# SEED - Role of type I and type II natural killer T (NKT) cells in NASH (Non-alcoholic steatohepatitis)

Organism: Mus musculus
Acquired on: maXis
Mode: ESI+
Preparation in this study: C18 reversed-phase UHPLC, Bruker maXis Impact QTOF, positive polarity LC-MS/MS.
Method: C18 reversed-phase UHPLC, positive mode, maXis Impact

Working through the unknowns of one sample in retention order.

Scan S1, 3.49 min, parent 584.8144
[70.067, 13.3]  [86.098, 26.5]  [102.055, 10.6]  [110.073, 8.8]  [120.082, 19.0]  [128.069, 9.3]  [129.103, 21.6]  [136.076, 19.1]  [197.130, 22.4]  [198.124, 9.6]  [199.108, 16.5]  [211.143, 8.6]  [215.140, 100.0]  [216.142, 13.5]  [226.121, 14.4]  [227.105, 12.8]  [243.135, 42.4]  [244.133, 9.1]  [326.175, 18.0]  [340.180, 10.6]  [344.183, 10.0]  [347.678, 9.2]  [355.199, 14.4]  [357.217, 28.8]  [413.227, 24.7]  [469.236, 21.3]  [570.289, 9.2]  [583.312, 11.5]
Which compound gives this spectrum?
Low-mass fragments fit 120.082 C8H10N+, 102.055 C4H8NO2+, 86.098 C5H12N+. No formula scored well. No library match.

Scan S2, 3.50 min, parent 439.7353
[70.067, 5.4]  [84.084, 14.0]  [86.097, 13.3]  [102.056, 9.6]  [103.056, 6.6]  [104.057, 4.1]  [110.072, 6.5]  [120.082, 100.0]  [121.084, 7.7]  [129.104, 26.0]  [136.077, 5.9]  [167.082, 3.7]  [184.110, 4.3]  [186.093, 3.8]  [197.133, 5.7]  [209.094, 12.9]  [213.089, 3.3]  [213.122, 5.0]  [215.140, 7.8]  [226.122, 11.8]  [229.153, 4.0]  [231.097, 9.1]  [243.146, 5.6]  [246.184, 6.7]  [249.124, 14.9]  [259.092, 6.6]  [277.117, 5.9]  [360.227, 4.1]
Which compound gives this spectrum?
Low-mass fragments fit 129.104 C6H13N2O+, 120.082 C8H10N+, 102.056 C4H8NO2+, 86.097 C5H12N+. No formula scored well. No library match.

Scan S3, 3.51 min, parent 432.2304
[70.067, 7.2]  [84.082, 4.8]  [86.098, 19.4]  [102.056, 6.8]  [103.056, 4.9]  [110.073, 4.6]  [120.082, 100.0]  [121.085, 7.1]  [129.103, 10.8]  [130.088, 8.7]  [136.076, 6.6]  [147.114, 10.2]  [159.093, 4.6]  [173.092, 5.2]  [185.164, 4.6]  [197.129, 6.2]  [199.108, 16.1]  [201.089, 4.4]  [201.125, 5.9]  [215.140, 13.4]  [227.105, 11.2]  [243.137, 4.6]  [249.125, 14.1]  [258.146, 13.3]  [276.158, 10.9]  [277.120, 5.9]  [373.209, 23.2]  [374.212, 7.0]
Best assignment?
Low-mass fragments fit 130.088 C6H12NO2+, 120.082 C8H10N+, 102.056 C4H8NO2+, 70.067 C4H8N+. No formula scored well. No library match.

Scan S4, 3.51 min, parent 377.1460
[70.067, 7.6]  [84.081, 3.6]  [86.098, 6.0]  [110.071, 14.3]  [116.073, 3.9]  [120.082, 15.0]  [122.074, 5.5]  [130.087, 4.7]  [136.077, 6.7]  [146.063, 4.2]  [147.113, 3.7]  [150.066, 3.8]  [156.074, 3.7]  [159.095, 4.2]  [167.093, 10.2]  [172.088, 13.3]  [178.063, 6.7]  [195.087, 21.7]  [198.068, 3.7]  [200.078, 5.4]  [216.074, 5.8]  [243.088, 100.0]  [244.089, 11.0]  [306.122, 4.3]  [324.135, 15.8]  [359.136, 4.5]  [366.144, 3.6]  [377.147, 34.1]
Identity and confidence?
Likely Riboflavin, Cc1cc2nc3c(=O)[nH]c(=O)nc-3n(CC(O)C(O)C(O)CO)c2cc1C (C17H20N4O6, [M+H]+). Class: Pteridines and derivatives. Confidence 0.81.
Ranked candidates for C17H20N4O6 [M+H]+: 81% Riboflavin, Cc1cc2nc3c(=O)[nH]c(=O)nc-3n(CC(O)C(O)C(O)CO)c2cc1C; 6% Cc1cc2nc(-c3nnco3)c(=O)n(CC(O)C(O)C(O)CO)c2cc1C; 4% Cc1cc2nc3[nH]c(=O)n(CC(O)C(O)C(O)CO)c(=O)c3nc2cc1C; 9% none of these

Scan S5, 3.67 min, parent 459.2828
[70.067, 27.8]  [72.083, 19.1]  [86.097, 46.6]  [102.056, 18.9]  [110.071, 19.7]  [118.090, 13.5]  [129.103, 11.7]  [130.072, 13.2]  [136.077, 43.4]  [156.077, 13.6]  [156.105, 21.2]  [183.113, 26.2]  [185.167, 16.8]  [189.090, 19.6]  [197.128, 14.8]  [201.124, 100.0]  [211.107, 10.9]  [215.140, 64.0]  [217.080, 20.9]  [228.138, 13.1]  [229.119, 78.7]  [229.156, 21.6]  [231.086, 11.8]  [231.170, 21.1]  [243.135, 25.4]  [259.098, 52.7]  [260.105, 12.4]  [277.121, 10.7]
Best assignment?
Likely formula C21H38N4O7 ([M+H]+, ion C21H39N4O7+). Confidence 0.85.

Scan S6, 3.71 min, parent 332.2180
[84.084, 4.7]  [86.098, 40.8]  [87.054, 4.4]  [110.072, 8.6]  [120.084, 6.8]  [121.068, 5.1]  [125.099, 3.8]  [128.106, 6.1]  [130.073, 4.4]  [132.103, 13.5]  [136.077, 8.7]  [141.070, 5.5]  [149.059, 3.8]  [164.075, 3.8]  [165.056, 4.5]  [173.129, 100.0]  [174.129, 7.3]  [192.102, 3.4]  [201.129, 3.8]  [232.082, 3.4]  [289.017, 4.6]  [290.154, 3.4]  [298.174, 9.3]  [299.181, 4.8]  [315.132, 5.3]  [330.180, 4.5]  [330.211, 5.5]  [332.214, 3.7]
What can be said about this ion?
Tentative composition C15H30N3O5+. Confidence 0.68.
Ranked candidates for C15H29N3O5 [M+H]+: 15% Ser-Leu-Leu, CC(C)CC(NC(=O)C(CC(C)C)NC(=O)C(N)CO)C(=O)O; 4% Ser-Ile-Ile, CCC(C)C(NC(=O)C(NC(=O)C(N)CO)C(C)CC)C(=O)O; 4% Thr-Val-Leu, CC(C)CC(NC(=O)C(NC(=O)C(N)C(C)O)C(C)C)C(=O)O; 4% Ser-Ile-Leu, CCC(C)C(NC(=O)C(N)CO)C(=O)NC(CC(C)C)C(=O)O; 3% Ser-Leu-Ile, CCC(C)C(NC(=O)C(CC(C)C)NC(=O)C(N)CO)C(=O)O; 70% none of these

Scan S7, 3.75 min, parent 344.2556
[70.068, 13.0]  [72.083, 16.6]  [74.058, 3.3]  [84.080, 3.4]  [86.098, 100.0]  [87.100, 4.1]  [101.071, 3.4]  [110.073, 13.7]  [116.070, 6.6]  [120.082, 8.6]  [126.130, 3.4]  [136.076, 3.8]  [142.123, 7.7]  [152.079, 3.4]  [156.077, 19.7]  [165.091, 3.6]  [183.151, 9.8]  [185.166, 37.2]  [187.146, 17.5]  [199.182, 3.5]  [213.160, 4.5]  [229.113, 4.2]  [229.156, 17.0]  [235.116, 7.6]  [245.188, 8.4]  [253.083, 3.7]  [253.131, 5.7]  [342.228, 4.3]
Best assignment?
Likely formula C17H33N3O4 ([M+H]+, ion C17H34N3O4+). Some main peaks are unassigned, so the spectrum may be mixed.

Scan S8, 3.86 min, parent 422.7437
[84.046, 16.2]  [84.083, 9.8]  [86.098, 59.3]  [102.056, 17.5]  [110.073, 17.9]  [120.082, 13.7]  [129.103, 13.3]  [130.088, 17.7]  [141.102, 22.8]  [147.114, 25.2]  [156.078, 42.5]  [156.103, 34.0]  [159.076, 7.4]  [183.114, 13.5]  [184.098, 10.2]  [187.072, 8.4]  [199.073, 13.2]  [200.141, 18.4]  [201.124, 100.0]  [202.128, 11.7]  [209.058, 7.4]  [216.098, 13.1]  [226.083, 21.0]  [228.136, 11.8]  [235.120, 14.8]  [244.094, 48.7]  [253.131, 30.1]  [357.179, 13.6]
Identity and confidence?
Low-mass fragments fit 156.103 C8H14NO2+, 130.088 C6H12NO2+, 120.082 C8H10N+, 102.056 C4H8NO2+, 84.046 C4H6NO+. No formula scored well. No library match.

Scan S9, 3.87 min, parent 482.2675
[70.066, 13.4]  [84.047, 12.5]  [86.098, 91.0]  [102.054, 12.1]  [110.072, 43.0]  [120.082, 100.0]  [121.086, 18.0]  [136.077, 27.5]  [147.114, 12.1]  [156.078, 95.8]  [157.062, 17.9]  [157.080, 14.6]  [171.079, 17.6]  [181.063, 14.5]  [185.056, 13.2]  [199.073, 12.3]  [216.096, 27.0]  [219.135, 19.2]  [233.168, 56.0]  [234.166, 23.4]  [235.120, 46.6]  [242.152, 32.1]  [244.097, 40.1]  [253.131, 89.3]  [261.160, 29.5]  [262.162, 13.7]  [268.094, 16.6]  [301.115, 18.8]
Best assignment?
Low-mass fragments fit 120.082 C8H10N+, 86.098 C5H12N+, 70.066 C4H8N+. No formula scored well. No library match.

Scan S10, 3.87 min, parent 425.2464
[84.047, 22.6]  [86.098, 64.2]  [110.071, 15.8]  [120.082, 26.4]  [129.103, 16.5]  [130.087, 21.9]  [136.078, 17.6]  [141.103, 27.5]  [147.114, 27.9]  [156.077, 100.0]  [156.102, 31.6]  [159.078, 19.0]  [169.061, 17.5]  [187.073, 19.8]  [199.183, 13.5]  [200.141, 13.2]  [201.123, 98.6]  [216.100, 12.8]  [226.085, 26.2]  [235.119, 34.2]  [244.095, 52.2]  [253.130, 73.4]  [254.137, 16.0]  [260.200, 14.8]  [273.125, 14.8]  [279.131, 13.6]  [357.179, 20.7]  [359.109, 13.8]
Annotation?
Low-mass fragments fit 156.077 C6H10N3O2+, 136.078 C8H10NO+, 120.082 C8H10N+, 86.098 C5H12N+. No formula scored well. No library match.

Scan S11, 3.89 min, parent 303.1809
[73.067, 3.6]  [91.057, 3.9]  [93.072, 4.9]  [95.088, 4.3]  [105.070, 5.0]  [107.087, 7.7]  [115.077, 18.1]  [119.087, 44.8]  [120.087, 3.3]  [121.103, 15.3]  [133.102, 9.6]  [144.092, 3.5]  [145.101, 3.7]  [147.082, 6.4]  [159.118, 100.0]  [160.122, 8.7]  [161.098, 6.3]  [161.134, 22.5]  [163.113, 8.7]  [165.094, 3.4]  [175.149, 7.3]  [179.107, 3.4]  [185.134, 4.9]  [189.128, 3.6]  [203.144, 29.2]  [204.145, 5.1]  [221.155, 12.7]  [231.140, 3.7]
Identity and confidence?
Tentative composition C15H27O6+. Confidence 0.75.

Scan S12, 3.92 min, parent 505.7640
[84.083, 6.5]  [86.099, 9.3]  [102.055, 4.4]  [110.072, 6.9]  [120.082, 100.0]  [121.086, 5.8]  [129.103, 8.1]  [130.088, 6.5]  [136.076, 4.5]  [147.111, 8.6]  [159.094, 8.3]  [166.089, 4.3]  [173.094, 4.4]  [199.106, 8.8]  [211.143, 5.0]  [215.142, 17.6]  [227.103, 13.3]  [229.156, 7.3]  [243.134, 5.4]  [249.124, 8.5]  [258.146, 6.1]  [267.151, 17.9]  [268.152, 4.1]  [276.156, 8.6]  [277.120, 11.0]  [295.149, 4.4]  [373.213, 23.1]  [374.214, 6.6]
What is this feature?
Low-mass fragments fit 130.088 C6H12NO2+, 120.082 C8H10N+, 110.072 C5H8N3+. No formula scored well. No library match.

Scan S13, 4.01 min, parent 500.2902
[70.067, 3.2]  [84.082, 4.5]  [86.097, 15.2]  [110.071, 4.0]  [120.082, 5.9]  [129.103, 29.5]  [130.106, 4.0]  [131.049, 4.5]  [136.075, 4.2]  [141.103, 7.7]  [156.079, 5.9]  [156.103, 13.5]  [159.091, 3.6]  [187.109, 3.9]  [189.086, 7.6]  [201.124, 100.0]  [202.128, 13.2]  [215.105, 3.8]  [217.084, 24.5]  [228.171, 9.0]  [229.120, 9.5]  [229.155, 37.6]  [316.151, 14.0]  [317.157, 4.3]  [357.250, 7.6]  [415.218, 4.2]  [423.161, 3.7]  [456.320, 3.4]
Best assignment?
Low-mass fragments fit 156.103 C8H14NO2+, 120.082 C8H10N+, 86.097 C5H12N+. No formula scored well. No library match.

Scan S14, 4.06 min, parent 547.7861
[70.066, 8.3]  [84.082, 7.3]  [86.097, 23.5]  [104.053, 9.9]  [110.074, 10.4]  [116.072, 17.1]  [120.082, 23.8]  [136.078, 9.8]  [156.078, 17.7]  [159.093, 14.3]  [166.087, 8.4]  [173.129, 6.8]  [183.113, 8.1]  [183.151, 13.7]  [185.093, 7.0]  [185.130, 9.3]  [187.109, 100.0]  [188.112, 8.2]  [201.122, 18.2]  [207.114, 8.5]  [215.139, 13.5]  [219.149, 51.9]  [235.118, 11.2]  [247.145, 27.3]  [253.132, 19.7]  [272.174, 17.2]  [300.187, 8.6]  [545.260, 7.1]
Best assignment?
Low-mass fragments fit 136.078 C8H10NO+, 120.082 C8H10N+, 116.072 C5H10NO2+, 86.097 C5H12N+, 70.066 C4H8N+. No formula scored well. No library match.

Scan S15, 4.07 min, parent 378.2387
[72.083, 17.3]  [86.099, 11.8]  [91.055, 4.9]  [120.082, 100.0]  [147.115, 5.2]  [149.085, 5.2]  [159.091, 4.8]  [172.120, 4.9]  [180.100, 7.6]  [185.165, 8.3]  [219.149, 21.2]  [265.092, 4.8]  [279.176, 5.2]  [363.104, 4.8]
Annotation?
Fragment formulas: 180.100 C5H14N3O4+, 120.082 C8H10N+, 91.055 C7H7+. Likely formula C20H31N3O4 ([M+H]+, ion C20H32N3O4+). Confidence 0.96.
Ranked candidates for C20H31N3O4 [M+H]+: 5% Phe-Val-Ile, CCC(C)C(NC(=O)C(NC(=O)C(N)Cc1ccccc1)C(C)C)C(=O)O; 5% Phe-Leu-Val, CC(C)CC(NC(=O)C(N)Cc1ccccc1)C(=O)NC(C(=O)O)C(C)C; 4% Phe-Ile-Val, CCC(C)C(NC(=O)C(N)Cc1ccccc1)C(=O)NC(C(=O)O)C(C)C; 86% none of these

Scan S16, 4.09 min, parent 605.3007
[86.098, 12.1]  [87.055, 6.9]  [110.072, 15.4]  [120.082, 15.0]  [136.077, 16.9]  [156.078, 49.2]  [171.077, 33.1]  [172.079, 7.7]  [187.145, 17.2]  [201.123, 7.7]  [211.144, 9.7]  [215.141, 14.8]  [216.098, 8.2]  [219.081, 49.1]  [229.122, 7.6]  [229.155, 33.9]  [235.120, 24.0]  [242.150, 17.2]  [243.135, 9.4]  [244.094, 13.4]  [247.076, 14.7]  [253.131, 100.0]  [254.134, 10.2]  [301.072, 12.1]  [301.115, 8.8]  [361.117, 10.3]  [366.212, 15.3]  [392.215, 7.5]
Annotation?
Low-mass fragments fit 171.077 C7H11N2O3+, 120.082 C8H10N+, 87.055 C3H7N2O+, 86.098 C5H12N+. No formula scored well. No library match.

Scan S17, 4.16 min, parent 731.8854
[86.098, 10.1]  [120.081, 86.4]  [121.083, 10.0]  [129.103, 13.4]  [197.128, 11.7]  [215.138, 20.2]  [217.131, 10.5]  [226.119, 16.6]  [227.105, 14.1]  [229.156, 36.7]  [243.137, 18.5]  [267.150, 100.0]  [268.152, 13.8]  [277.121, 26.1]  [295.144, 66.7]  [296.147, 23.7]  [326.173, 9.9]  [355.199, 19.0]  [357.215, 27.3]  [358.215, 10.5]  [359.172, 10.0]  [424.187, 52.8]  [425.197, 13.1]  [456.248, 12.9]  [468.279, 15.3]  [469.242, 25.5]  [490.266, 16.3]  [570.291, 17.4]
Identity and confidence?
Low-mass fragments fit 120.081 C8H10N+, 86.098 C5H12N+. No formula scored well. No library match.

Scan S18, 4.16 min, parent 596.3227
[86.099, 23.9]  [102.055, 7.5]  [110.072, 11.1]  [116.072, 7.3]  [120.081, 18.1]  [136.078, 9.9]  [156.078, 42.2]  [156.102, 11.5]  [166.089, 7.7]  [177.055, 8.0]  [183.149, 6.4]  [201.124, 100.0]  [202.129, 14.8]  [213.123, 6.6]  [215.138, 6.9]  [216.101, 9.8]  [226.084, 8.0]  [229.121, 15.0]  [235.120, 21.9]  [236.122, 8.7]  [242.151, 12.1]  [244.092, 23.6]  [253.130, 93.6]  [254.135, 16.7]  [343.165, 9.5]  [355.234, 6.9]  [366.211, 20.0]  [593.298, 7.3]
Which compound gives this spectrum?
Low-mass fragments fit 120.081 C8H10N+, 116.072 C5H10NO2+, 102.055 C4H8NO2+. No formula scored well. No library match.

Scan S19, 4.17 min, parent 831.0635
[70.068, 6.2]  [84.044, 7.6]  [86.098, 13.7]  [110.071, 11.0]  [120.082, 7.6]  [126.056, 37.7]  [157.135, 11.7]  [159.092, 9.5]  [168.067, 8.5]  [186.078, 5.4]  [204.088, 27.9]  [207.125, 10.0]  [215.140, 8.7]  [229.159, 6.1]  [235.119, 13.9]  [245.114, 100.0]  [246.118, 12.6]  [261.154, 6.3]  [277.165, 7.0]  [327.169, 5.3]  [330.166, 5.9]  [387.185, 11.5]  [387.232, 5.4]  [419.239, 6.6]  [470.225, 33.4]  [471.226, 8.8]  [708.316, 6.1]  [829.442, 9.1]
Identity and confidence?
Low-mass fragments fit 157.135 C8H17N2O+, 120.082 C8H10N+, 110.071 C5H8N3+, 84.044 C4H6NO+. No formula scored well. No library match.
